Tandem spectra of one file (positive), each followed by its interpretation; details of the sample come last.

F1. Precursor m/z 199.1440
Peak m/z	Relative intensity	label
55.055	0.18	C4H7+
57.070	0.19	C4H9+
72.081	1.00	C4H10N+
83.047	0.07
88.020	0.07
96.064	0.07
100.076	0.17	C5H10NO+ loss of C5H9NO
126.127	0.58	C8H16N+ loss of C2H3NO2
154.123	0.07	C9H16NO+ loss of CH3NO
171.148	0.07
Identity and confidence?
Ion C10H19N2O2+, likely [M+H]+ of C10H18N2O2; structure open. (p = 0.75).
Candidates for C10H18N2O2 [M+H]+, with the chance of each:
  3,6-Diisopropylpiperazine-2,5-dione, CC(C)C1NC(=O)C(C(C)C)NC1=O 0.25
  3,6-diethyl-3,6-dimethylpiperazine-2,5-dione, CCC1(C)NC(=O)C(C)(CC)NC1=O 0.08
  something else 0.67

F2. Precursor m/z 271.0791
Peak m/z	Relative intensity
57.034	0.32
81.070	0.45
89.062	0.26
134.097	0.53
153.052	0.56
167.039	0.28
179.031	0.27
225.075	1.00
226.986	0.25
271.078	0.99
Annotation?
Fragments with one fitting formula: 81.070 C6H9+.

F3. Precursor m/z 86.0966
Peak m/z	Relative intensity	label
40.026	0.08
40.970	0.08
41.039	0.58	C3H5+ loss of C2H7N
43.055	0.46	C3H7+ loss of C2H5N
44.013	0.10
44.050	1.00	C2H6N+ loss of C3H6
56.049	0.21	C3H6N+ loss of C2H6
57.057	0.22
58.064	0.09
86.097	0.22	precursor
What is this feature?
Ion C5H12N+, likely [M+H]+ of C5H11N; structure open. (p = 0.85).
Candidates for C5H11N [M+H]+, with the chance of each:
  1-propylaziridine, CCCN1CC1 0.05
  3-methylbutan-1-imine, CC(C)CC=N 0.05
  pentan-2-imine, CCCC(C)=N 0.04
  something else 0.86

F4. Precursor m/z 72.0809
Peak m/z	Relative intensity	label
42.035	0.41	C2H4N+ loss of C2H6
44.050	0.19	C2H6N+ loss of C2H4
55.054	0.41	C4H7+ loss of NH3
55.934	0.04
56.050	0.24	C3H6N+ loss of CH4
57.058	1.00
72.082	0.22
Annotation?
Ion C4H10N+, likely [M+H]+ of C4H9N; structure open. (p = 0.97).

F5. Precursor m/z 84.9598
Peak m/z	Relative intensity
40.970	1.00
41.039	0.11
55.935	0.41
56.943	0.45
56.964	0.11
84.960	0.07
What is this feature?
Reads as inorganic or metal-containing ion. (p = 0.80).

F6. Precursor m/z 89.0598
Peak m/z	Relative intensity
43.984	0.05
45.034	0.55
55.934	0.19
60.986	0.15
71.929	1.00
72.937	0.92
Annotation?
Ion formula probably C4H9O2+. Some main peaks are unassigned, so the spectrum may be mixed.

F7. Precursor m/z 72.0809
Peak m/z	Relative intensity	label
42.034	0.59	C2H4N+ loss of C2H6
44.014	0.07
44.050	0.06	C2H6N+ loss of C2H4
53.038	0.13
55.054	0.56	C4H7+ loss of NH3
55.935	0.08
56.050	0.51	C3H6N+ loss of CH4
57.058	1.00
72.081	0.20	precursor
Best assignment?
Ion C4H10N+, likely [M+H]+ of C4H9N; structure open. (p = 0.97).

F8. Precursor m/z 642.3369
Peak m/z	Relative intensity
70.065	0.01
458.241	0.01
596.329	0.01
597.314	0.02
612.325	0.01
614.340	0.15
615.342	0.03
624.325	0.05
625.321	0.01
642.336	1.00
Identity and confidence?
Mass differences fit H2O to 624.325, CO to 614.340, CH3NO to 597.314. Fragments with one fitting formula: 70.065 C4H8N+.

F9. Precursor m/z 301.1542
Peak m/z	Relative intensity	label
84.045	0.16	C4H6NO+
84.079	0.11
129.099	0.13
153.023	0.27
154.084	0.14	C6H13NNaO2+
164.872	0.10
188.068	1.00	C9H11NNaO2+
198.101	0.10	C12H15NaO+•
284.127	0.11
301.152	0.93	precursor
Which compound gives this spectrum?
Ion formula probably C15H22N2NaO3+. This spectrum alone may not be enough to confirm it. (p = 0.58).

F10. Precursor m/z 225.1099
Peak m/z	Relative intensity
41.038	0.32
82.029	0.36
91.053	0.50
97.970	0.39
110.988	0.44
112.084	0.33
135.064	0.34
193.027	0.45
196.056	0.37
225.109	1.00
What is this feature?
Fragments with one fitting formula: 41.038 C3H5+.

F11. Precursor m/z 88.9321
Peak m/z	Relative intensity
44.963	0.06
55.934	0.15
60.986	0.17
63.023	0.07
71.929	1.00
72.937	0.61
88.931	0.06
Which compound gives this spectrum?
Reads as inorganic or metal-containing ion. (p = 0.80).

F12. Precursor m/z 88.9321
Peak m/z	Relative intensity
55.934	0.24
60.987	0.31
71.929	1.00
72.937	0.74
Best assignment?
Reads as inorganic or metal-containing ion. (p = 0.80).

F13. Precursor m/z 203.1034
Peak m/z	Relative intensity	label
60.045	1.00	C2H6NO+
70.065	0.82	C4H8N+
116.071	0.98	C5H10NO2+ loss of C3H5NO2
Best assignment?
[M+H]+ of C8H14N2O4; probably Ser-Pro, NC(CO)C(=O)N1CCCC1C(=O)O or a near isomer. Likely class: Carboxylic acids and derivatives. (p = 0.71).
Candidates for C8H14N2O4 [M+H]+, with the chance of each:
  Ser-Pro, NC(CO)C(=O)N1CCCC1C(=O)O 0.71
  something else 0.29

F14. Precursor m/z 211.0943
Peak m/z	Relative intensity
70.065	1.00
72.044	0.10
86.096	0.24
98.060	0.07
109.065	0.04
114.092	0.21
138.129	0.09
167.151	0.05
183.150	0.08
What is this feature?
Fragments with one fitting formula: 72.044 C3H6NO+, 70.065 C4H8N+. Often a marker: 70.065 (proline immonium); isomers are possible.

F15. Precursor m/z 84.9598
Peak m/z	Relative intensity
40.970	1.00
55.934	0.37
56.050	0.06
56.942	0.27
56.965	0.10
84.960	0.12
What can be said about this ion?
Reads as inorganic or metal-containing ion. (p = 0.80).

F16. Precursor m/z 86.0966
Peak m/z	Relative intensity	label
41.039	0.78	C3H5+ loss of C2H7N
42.043	0.12
43.055	0.36	C3H7+ loss of C2H5N
43.954	0.15
44.050	1.00	C2H6N+ loss of C3H6
56.050	0.31	C3H6N+ loss of C2H6
56.936	0.09
57.057	0.21
70.064	0.06	C4H8N+ loss of CH4
86.097	0.11	precursor
Best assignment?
Ion formula probably C5H12N+. This spectrum alone may not be enough to confirm it. (p = 0.84).

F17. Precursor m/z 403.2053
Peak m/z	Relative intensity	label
87.055	0.06	C3H7N2O+
158.091	0.05
175.119	0.33	C6H15N4O2+
184.069	0.05
229.093	0.05	C8H13N4O4+
272.135	0.06	C10H18N5O4+
352.127	0.07
369.148	0.07
386.178	0.22	C14H24N7O6+ loss of NH3
403.203	1.00	precursor
Annotation?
Tentatively Asn-Asn-Arg, NC(=O)CC(N)C(=O)NC(CC(N)=O)C(=O)NC(CCCN=C(N)N)C(=O)O or a related isomer (C14H26N8O6, [M+H]+). Likely class: Polypeptides. (p = 0.58).
Candidates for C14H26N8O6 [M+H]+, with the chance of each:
  Asn-Asn-Arg, NC(=O)CC(N)C(=O)NC(CC(N)=O)C(=O)NC(CCCN=C(N)N)C(=O)O 0.58
  something else 0.42

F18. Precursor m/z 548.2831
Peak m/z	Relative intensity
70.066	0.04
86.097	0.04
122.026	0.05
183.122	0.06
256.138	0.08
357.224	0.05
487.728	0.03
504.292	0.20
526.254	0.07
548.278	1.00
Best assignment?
Mass differences fit CO2 to 504.292. Fragments with one fitting formula: 86.097 C5H12N+, 70.066 C4H8N+. Often a marker: 86.097 (leucine or isoleucine immonium), 70.066 (proline immonium); isomers are possible.

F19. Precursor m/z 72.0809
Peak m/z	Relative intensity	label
42.034	0.21	C2H4N+ loss of C2H6
55.054	0.39	C4H7+ loss of NH3
55.958	0.05
56.050	0.18	C3H6N+ loss of CH4
57.057	1.00
72.081	0.07	precursor
What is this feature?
Ion C4H10N+, likely [M+H]+ of C4H9N; structure open. (p = 0.97).

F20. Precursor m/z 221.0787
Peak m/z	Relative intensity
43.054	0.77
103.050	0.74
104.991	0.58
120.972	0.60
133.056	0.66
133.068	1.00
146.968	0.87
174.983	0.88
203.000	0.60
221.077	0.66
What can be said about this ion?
Fragments with one fitting formula: 103.050 C3H7N2O2+, 43.054 C3H7+.

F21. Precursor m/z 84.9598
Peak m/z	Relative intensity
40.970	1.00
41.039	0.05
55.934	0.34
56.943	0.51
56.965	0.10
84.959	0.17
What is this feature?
Reads as inorganic or metal-containing ion. (p = 0.80).

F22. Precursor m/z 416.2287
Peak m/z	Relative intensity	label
81.069	0.06	C6H9+
84.080	0.09	C5H10N+
86.096	0.33	C5H12N+
102.090	0.07
123.116	0.34	C9H15+
124.119	0.08
162.075	0.13	C6H12NO4+
202.106	1.00	C9H16NO4+
216.123	0.57	C10H18NO4+
416.227	0.56	precursor
Best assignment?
Ion formula probably C20H34NO8+. (p = 0.51).

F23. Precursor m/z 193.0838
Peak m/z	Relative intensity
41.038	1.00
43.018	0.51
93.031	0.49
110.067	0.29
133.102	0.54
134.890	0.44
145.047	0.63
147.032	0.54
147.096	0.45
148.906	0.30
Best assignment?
Fragments with one fitting formula: 43.018 C2H3O+, 41.038 C3H5+.

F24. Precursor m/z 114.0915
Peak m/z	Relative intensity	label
41.039	0.57	C3H5+ loss of C3H7NO
43.055	0.39	C3H7+ loss of C3H5NO
44.013	0.35	CH2NO+ loss of C5H10
44.050	0.18	C2H6N+ loss of C4H6O
51.940	0.05
57.935	0.04
58.064	0.08	C3H8N+ loss of C3H4O
69.070	0.26	C5H9+ loss of CH3NO
72.936	1.00
114.093	0.05
What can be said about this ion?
Ion C6H12NO+, likely [M+H]+ of C6H11NO; structure open. (p = 0.95).
Candidates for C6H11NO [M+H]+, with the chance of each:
  N-Formylpiperidine, O=CN1CCCCC1 0.28
  Caprolactam, OC1=NCCCCC1 0.12
  something else 0.60

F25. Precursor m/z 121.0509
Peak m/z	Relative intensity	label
43.030	0.05
44.992	0.02
52.018	0.05	C3H2N+ loss of C2H3N3
60.987	0.03
67.029	0.25	C3H3N2+ loss of C2H2N2
77.039	0.06
93.070	0.03
94.040	0.50	C4H4N3+ loss of HCN
121.050	1.00	precursor
What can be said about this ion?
[M+H]+ of C5H4N4, probably Purine, c1ncc2nc[nH]c2n1. (p = 0.84).
Candidates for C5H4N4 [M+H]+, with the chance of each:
  Purine, c1ncc2nc[nH]c2n1 0.84
  something else 0.16

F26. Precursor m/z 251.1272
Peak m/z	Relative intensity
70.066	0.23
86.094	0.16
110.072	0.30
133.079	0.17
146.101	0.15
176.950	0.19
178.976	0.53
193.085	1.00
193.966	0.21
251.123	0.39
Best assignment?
Not annotated.

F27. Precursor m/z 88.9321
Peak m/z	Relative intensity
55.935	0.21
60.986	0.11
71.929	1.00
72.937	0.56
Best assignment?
Reads as inorganic or metal-containing ion. (p = 0.80).

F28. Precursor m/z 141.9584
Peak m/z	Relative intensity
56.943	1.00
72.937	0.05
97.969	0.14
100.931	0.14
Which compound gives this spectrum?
Reads as inorganic or metal-containing ion. (p = 0.80).

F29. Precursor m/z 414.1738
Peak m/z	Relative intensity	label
70.065	0.27	C4H8N+
95.060	0.15	C5H7N2+
112.087	0.47	C5H10N3+
115.086	0.19	C5H11N2O+
143.044	0.16	C5H7N2O3+
158.093	0.17	C6H12N3O2+
175.118	0.26	C6H15N4O2+
272.135	0.17	C10H18N5O4+
289.159	0.28
414.173	1.00	precursor
What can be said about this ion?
Ion formula probably C15H24N7O7+. (p = 0.54).

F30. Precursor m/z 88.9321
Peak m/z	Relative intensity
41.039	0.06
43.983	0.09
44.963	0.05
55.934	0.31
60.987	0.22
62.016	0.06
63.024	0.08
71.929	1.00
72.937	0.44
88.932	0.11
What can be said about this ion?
Reads as inorganic or metal-containing ion. (p = 0.80).

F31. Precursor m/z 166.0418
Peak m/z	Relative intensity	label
120.083	0.08
130.065	0.18	C9H8N+ loss of HCl
131.073	1.00	C9H9N+•
149.014	0.04	C9H6Cl+ loss of NH3
166.041	0.23	precursor
Identity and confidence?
Ion formula probably C9H9ClN+. This spectrum alone may not be enough to confirm it. (p = 0.82).

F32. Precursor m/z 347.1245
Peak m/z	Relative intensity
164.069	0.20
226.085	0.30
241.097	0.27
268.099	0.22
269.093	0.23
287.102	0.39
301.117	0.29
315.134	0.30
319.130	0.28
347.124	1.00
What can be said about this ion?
Ion C17H19N2O6+, likely [M+H]+ of C17H18N2O6; structure open.

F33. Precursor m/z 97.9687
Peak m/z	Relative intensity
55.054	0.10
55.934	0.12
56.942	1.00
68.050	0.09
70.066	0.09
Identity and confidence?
Reads as inorganic or metal-containing ion. (p = 0.80).

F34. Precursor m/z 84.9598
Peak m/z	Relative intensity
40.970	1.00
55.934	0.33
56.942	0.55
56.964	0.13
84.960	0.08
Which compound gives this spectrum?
Reads as inorganic or metal-containing ion. (p = 0.80).

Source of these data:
Sample origin: Homo sapiens
MS platform: 6545 Q-TOF LC/MS
Dose: 50 uL injection
Dataset: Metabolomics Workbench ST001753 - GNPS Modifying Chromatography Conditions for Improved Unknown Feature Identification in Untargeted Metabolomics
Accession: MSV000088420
